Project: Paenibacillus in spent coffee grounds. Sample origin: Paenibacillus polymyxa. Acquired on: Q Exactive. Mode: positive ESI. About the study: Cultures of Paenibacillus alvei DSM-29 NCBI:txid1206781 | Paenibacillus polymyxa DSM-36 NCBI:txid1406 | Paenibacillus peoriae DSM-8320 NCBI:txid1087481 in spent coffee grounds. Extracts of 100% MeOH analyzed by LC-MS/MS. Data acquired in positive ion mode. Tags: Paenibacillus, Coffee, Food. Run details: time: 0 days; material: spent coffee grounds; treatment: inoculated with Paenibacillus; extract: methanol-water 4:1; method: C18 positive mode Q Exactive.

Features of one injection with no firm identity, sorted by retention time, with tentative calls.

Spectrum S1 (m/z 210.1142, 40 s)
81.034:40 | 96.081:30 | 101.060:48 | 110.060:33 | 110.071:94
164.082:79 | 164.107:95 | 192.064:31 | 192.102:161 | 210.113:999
Low-mass fragments fit 164.107 C10H14NO+, 110.060 C6H8NO+, 101.060 C5H9O2+, 96.081 C6H10N+, 81.034 C5H5O+. Formula: undetermined. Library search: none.

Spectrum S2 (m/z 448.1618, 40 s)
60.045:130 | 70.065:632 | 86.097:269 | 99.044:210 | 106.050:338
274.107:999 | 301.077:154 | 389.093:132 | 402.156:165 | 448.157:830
Losses from the precursor: CH2O2 to 402.156. Low-mass fragments fit 106.050 C3H8NO3+, 99.044 C5H7O2+, 86.097 C5H12N+, 70.065 C4H8N+, 60.045 C2H6NO+. Formula: undetermined. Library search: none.

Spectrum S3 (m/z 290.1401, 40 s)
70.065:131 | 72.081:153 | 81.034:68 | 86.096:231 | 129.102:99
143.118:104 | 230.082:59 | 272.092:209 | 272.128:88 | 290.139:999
Low-mass fragments fit 86.096 C5H12N+, 81.034 C5H5O+, 72.081 C4H10N+, 70.065 C4H8N+. Formula: undetermined. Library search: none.
